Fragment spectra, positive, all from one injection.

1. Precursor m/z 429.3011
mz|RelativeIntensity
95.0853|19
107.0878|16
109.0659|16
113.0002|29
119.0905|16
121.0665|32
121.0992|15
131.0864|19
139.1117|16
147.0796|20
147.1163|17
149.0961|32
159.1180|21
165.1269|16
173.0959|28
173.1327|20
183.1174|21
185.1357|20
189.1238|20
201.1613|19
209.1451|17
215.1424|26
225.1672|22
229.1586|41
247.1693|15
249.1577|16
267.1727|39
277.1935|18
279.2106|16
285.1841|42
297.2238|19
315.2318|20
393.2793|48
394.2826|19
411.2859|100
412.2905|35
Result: Ion formula C27H41O4+; adduct and structure open. Retention time: 450 s.

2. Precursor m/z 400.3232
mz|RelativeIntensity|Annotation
93.0667|14|
95.0848|56|C7H11+
107.0854|53|C8H11+
109.1014|46|C8H13+
115.9625|27|
119.0857|15|C9H11+
121.1013|52|C9H13+
123.1162|16|C9H15+
133.0999|27|
135.1169|100|C10H15+
137.1320|15|C10H17+
149.0986|14|
149.1320|98|C11H17+
151.1125|22|C10H15O+
159.1160|26|C12H15+
161.1335|26|C12H17+
163.1479|43|C12H19+
175.1467|26|
177.1266|20|C12H17O+
177.1625|24|
181.1206|15|
187.1501|25|
189.1631|35|C14H21+
195.1386|43|C12H19O2+
203.1756|26|
209.1544|19|C13H21O2+ (loss of C13H21N)
213.1663|23|
215.1783|18|C16H23+ (loss of C10H19NO2)
217.1947|15|C16H25+ (loss of C10H17NO2)
227.1767|17|
249.1861|36|C16H25O2+ (loss of C10H17N)
263.1977|17|
323.2730|37|C24H35+ (loss of C2H7NO2)
324.2759|16|
359.2964|46|C24H39O2+ (loss of C2H3N)
360.2977|14|
Result: Ion formula C26H42NO2+; adduct and structure open. Likely class: Steroids and steroid derivatives. A better scan would help confirm this. Retention time: 467 s.

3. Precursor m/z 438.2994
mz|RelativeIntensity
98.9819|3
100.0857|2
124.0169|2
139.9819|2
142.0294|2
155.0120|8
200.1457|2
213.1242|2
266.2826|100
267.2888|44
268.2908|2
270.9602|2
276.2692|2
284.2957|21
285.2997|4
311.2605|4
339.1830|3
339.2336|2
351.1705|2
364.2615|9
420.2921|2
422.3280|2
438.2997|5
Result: Ion formula C21H45NO6P+; adduct and structure open. A better scan would help confirm this. Retention time: 442 s.

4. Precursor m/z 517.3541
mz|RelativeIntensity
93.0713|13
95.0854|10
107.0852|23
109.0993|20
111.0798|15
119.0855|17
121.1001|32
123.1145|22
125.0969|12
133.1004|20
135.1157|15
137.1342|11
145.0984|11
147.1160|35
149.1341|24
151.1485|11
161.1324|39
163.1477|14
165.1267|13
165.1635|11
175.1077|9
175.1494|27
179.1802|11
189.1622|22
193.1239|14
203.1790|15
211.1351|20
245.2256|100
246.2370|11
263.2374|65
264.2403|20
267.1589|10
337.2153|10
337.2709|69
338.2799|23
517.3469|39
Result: Small ions: 165.1635 C12H21+, 163.1477 C12H19+, 161.1324 C12H17+, 151.1485 C11H19+, 147.1160 C11H15+, 133.1004 C10H13+, 125.0969 C8H13O+, 119.0855 C9H11+, 107.0852 C8H11+, 95.0854 C7H11+. Retention time: 438 s.

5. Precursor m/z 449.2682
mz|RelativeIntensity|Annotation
81.0713|4|
93.0695|6|C7H9+
95.0871|13|
97.0668|2|
97.0996|4|
105.0687|3|
107.0832|7|
109.1002|8|C8H13+
110.1057|3|
111.1173|2|
113.0008|39|CH6O4P+
119.0832|3|
121.1006|3|
123.0790|3|
123.1155|2|
133.1029|6|
135.1147|5|
137.1301|5|
147.1163|8|C11H15+
149.0964|3|
155.1036|2|
161.1325|7|C12H17+
162.1379|3|
169.0257|23|C4H10O5P+
175.1450|4|
178.0992|2|
187.0354|5|
189.1644|4|
191.1101|3|
203.1729|2|
245.2365|3|
246.2307|3|
263.2376|13|C18H31O+ (loss of C4H11O6P)
337.2735|100|C21H37O3+ (loss of CH5O4P)
338.2769|29|
339.2808|5|
Result: Tentatively CCCCCC=CCC=CCCCCCCCC(=O)OCC(O)COP(=O)(O)OC or a related isomer (C22H41O7P, [M+H]+). A better scan would help confirm this. Retention time: 439 s.
Possible structures for C22H41O7P [M+H]+ (probability): CCCCCC=CCC=CCCCCCCCC(=O)OCC(O)COP(=O)(O)OC: 65%; something else: 35%

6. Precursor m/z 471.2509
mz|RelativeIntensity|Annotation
95.0869|13|
101.0613|5|
107.0798|6|
109.1001|8|
119.0816|10|
127.0466|5|
129.9706|5|
130.0573|6|
134.9811|81|CH5NaO4P+
137.1298|9|
149.0195|5|
149.1070|5|
163.1096|5|C9H16NaO+
165.0946|6|
168.1472|5|
170.9972|5|
175.1463|8|
176.9919|5|C3H7NaO5P+
177.9877|5|
188.9969|5|
189.0343|5|
209.0183|10|C4H11NaO6P+
228.9764|11|
251.1455|5|
260.0919|5|
263.2365|7|C18H31O+
268.1334|5|
299.2369|5|C21H31O+ (loss of CH10NaO6P)
319.1710|5|
319.9640|5|
333.1751|5|
337.2725|100|
338.2755|27|
359.2630|8|
397.1704|5|
471.2446|13|C22H41NaO7P+ (precursor)
Result: Tentatively CCCCCC=CCC=CCCCCCCCC(=O)OCC(O)COP(=O)(O)OC or a related isomer (C22H41O7P, [M+Na]+). This ion alone may not settle the call. Retention time: 439 s.

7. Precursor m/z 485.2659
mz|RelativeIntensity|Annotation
91.0526|4|
107.0884|3|
109.1013|11|C8H13+
133.0991|4|
134.1043|3|
147.1149|4|
148.9965|100|C2H7NaO4P+
150.0018|5|
161.1302|5|
163.1425|5|
171.1312|3|
175.1333|4|
179.1675|3|
181.0956|4|
185.1393|3|
189.0228|3|
190.0277|5|
203.1784|4|
214.9104|3|
219.0000|4|
223.0062|4|
223.0366|7|
239.0941|3|
245.2256|5|C18H29+
263.2315|4|
264.2440|4|
312.0439|3|
329.0294|3|
337.2742|77|C21H37O3+ (loss of C2H6NaO4P)
338.2776|14|
339.2733|6|
359.2663|4|
377.2611|4|
456.1071|3|
483.3543|3|
485.2659|25|C23H43NaO7P+ (precursor)
Result: Tentatively CCCCCC=CCC=CCCCCCCCC(=O)OCC(O)COP(=O)(O)OCC or a related isomer (C23H43O7P, [M+Na]+). Likely class: Glycerophospholipids. Retention time: 468 s.
Possible structures for C23H43O7P [M+Na]+ (probability): CCCCCC=CCC=CCCCCCCCC(=O)OCC(O)COP(=O)(O)OCC: 18%; CCCCCC=CCC=CCCCCCCCC(=O)OCC(O)COP(=O)(OC)OC (in silico): 7%; something else: 75%

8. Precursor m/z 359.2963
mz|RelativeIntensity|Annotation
93.0696|20|C7H9+
95.0855|32|C7H11+
105.0708|19|C8H9+
107.0859|57|C8H11+
109.1014|26|C8H13+
119.0839|22|
121.0998|51|
122.1058|10|
123.1180|15|
133.0998|21|
135.1163|100|C10H15+
136.1214|12|
137.1332|9|C10H17+
145.1029|10|
147.1162|22|C11H15+
149.0950|17|
149.1325|73|C11H17+
159.1188|13|
161.1328|14|C12H17+ (loss of C12H22O2)
163.1113|14|C11H15O+ (loss of C13H24O)
163.1474|27|C12H19+ (loss of C12H20O2)
173.1340|11|
175.1498|19|
177.1259|23|
177.1632|18|C13H21+ (loss of C11H18O2)
181.1208|14|
187.1470|16|
189.1661|19|
195.1376|13|C12H19O2+ (loss of C12H20)
203.1809|13|
209.1507|16|
217.1963|8|
231.2117|9|C17H27+ (loss of C7H12O2)
235.1683|9|C15H23O2+ (loss of C9H16)
323.2704|13|
359.2966|19|C24H39O2+ (precursor)
Result: Tentatively Lithocholic acid, CC(CCC(=O)O)C1CCC2C3CCC4CC(O)CCC4(C)C3CCC12C or a related isomer (C24H40O3, [M+H-H2O]+). Likely class: Steroids and steroid derivatives. Retention time: 466 s.
Possible structures for C24H40O3 [M+H-H2O]+ (probability): Lithocholic acid, CC(CCC(=O)O)C1CCC2C3CCC4CC(O)CCC4(C)C3CCC12C: 48%; CC(CCC(=O)O)C1CCC2C3CCC4CCCC(O)C4(C)C3CCC12C: 4%; CC(CCC1CCC2C3CCC4CC(O)CCC4(C)C3CCC12C)C(=O)O: 3%; something else: 45%

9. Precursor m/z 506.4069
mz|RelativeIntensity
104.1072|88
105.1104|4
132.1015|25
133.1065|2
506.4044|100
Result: Small ions: 104.1072 C5H14NO+. Tentative formulas, best first: C27H56NO7+ (score 0.67, explains 81%). Retention time: 458 s.

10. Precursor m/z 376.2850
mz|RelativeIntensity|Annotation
103.0519|2|
107.0512|5|
107.0849|3|
109.1001|3|
119.0506|3|
123.0440|100|C7H7O2+
124.0467|7|
133.0656|5|C9H9O+
137.0581|10|
145.0644|3|
147.0784|6|
149.0611|12|
163.0742|18|
177.0862|3|
189.0894|3|
211.0640|2|
285.1845|3|
303.1970|8|C19H27O3+ (loss of C4H11N)
304.1976|3|
376.2847|13|C23H38NO3+ (precursor)
Result: Tentative composition C23H38NO3+. A better scan would help confirm this. Retention time: 440 s.

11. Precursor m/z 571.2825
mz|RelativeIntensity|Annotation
105.0346|10|
112.0755|24|C6H10NO+
135.0444|18|C8H7O2+
140.1080|10|C8H14NO+
166.0896|11|
166.1234|10|C10H16NO+
173.0564|17|C6H9N2O4+
190.1199|9|
192.1032|73|
201.0540|68|C12H9O3+
202.0516|9|
225.0521|37|
226.0599|10|
229.0465|10|C8H9N2O6+
251.0686|24|
253.0563|10|
253.2518|17|
255.0654|20|C15H11O4+
272.1317|11|C19H16N2+•
310.1461|54|C22H18N2+•
311.1475|16|
327.2831|17|
328.2961|15|
336.1578|28|C21H22NO3+
337.1595|12|
338.1397|42|C20H20NO4+
339.1455|15|
345.1104|32|C22H17O4+
346.1132|12|
373.1075|53|C23H17O5+ (loss of C11H22N2O)
374.1164|18|C23H18O5+•
401.1004|22|C24H17O6+ (loss of C10H22N2)
402.1085|13|C24H18O6+•
458.1960|30|C28H28NO5+ (loss of C6H11NO)
486.1912|100|C29H28NO6+ (loss of C5H11N)
487.1942|24|
Result: Tentatively O=C(C1C=CC(c2ccc3c(c2)OCO3)C(C=Cc2ccc3c(c2)OCO3)C1C(=O)N1CCCCC1)N1CCCCC1 or a related isomer (C34H38N2O6, [M+H]+). Likely class: Benzodioxoles. Retention time: 450 s.
Possible structures for C34H38N2O6 [M+H]+ (probability): O=C(C1C=CC(c2ccc3c(c2)OCO3)C(C=Cc2ccc3c(c2)OCO3)C1C(=O)N1CCCCC1)N1CCCCC1: 16%; O=C(C1C=CC(c2ccc3c(c2)OCO3)C(C(=O)N2CCCCC2)C1C=Cc1ccc2c(c1)OCO2)N1CCCCC1: 13%; Pipercyclobutanamide A(rel), O=C(C=CC1C(C=Cc2ccc3c(c2)OCO3)C(C(=O)N2CCCCC2)C1c1ccc2c(c1)OCO2)N1CCCCC1: 5%; O=C(C=CC1C(c2ccc3c(c2)OCO3)C=CC(C(=O)N2CCCCC2)C1c1ccc2c(c1)OCO2)N1CCCCC1: 5%; O=C(C1C(C=Cc2ccc3c(c2)OCO3)C(C=Cc2ccc3c(c2)OCO3)C1C(=O)N1CCCCC1)N1CCCCC1: 3%; something else: 58%

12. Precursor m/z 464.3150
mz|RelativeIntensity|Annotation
84.0799|2|
95.0843|4|
98.9848|5|H4O4P+
109.0835|2|
135.0812|2|
155.0073|5|
182.1935|2|
267.0912|2|
292.3004|100|C20H38N+ (loss of C3H9O6P)
293.3029|16|
303.1104|2|
310.3096|23|C20H40NO+ (loss of C3H7O5P)
311.3158|6|
337.2759|2|
390.2746|6|
445.2898|4|
446.3000|4|
447.3047|2|
464.3146|7|C23H47NO6P+ (precursor)
Result: A weak lead: LPE O-18:2, C23H46NO6P, [M+H]+. A better scan would help confirm this. Retention time: 465 s.

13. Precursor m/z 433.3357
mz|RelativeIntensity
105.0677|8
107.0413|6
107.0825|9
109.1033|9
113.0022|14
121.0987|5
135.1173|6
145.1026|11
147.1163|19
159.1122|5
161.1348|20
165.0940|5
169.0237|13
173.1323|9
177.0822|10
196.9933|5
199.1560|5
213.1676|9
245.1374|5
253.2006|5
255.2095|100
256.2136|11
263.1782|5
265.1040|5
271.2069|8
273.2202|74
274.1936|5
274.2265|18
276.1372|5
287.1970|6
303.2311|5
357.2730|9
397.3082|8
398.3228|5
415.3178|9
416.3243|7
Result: Small ions: 173.1323 C13H17+, 169.0237 C6H5N2O4+, 147.1163 C11H15+, 135.1173 C10H15+. Retention time: 458 s.

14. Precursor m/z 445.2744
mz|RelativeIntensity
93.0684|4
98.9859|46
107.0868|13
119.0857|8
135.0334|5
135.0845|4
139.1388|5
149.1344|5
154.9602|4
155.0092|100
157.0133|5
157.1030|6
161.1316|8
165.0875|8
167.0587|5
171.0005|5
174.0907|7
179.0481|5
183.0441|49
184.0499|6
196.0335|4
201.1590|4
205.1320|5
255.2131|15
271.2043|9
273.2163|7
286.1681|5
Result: Tentative composition C23H42O6P+. This ion alone may not settle the call. Retention time: 469 s.

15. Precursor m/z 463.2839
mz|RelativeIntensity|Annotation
81.0698|4|
93.0705|3|
95.0858|6|C7H11+
98.9837|15|H4O4P+
107.0876|4|
109.0999|8|
119.0840|4|
121.1030|3|
123.1171|3|
127.0149|10|C2H8O4P+
133.1014|5|C10H13+
135.1161|5|C10H15+
147.1201|5|
149.0956|3|
149.1306|4|
153.1283|2|
155.0102|16|C3H8O5P+
161.1318|5|C12H17+
165.0886|3|
183.0409|11|C5H12O5P+
201.0515|4|
245.2229|3|
263.2371|8|C18H31O+
292.2999|9|
310.3130|4|
337.2732|100|C21H37O3+ (loss of C2H7O4P)
338.2777|22|
339.2822|3|
433.2582|2|
Result: Tentatively CCCCCC=CCC=CCCCCCCCC(=O)OCC(O)COP(=O)(O)OCC or a related isomer (C23H43O7P, [M+H]+). Likely class: Glycerophospholipids. Retention time: 468 s.
Possible structures for C23H43O7P [M+H]+ (probability): CCCCCC=CCC=CCCCCCCCC(=O)OCC(O)COP(=O)(O)OCC: 23%; CCCCCC=CCC=CCCCCCCCC(=O)OC(CO)COP(=O)(O)OCC (in silico): 5%; something else: 72%

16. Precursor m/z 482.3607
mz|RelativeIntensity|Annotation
86.0985|10|
91.0588|5|
93.0704|6|C7H9+
95.0859|7|C7H11+
104.1070|86|C5H14NO+
105.1097|7|
116.0691|12|
122.0781|6|
124.9814|8|
124.9999|20|C2H6O4P+
145.1015|7|C11H13+
149.0928|11|
161.0069|6|
165.0918|38|C10H13O2+
166.0959|8|
184.0385|8|
184.0749|100|
185.0869|8|
187.0311|7|
189.1269|9|C13H17O+
204.1115|6|
205.1201|7|
223.0329|7|
232.9947|6|
251.1166|7|
252.7873|5|
258.9532|6|
277.2006|6|
313.2690|6|
319.0223|7|
325.1227|7|
337.2032|8|
338.1640|7|
339.2867|5|
355.3062|6|
482.3579|33|C24H53NO6P+ (precursor)
Result: Ion formula C24H53NO6P+; adduct and structure open. Likely class: Glycerophospholipids. A better scan would help confirm this. Retention time: 446 s.

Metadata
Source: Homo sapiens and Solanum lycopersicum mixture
Instrument: maXis
Material: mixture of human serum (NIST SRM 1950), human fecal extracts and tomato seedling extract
Extract: 70/30 methanol/water, SPE Oasis HLB
Serum percent: 0
Data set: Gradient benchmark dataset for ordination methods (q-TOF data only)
